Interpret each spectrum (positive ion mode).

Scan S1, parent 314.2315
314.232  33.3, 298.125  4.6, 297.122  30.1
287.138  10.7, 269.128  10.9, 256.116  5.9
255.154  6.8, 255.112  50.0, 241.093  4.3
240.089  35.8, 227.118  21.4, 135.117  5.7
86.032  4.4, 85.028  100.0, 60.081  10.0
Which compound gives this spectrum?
Ion formula C17H32NO4+; adduct and structure open. Some main peaks are unassigned, so the spectrum may be mixed. Eluted at 3.8 min.

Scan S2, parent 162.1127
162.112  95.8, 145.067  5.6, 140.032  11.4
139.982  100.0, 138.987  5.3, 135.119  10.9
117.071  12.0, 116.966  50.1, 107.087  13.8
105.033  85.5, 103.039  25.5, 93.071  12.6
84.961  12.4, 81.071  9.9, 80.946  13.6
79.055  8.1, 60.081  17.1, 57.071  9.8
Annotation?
Ion formula C7H16NO3+; adduct and structure open. Some main peaks are unassigned, so the spectrum may be mixed. Eluted at 3.8 min.

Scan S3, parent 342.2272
342.227  79.7 C18H32NO5+ (precursor), 197.081  21.1 C10H13O4+, 169.086  32.9 C9H13O3+
95.086  10.4 C7H11+, 93.070  4.2 C7H9+, 86.097  5.0
73.085  4.9, 72.081  100.0
Best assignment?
Tentative composition C18H32NO5+. This spectrum alone may not be enough to confirm it. Eluted at 3.9 min.

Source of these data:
Sample origin: Mus musculus
Instrument: Q-Exactive
Preparation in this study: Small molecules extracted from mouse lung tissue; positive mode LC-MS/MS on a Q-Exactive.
Run details: material: lung tissue; latitude and longitude as deposited: 32.84 N, 117.26 W; time: 6 weeks; setting: On counter; method: positive mode LC-MS/MS, Q-Exactive; treatment: air control; genotype: LDLR knockout; medium: high-fat diet
Data set: Mouse Lung Tissue Extract
Accession: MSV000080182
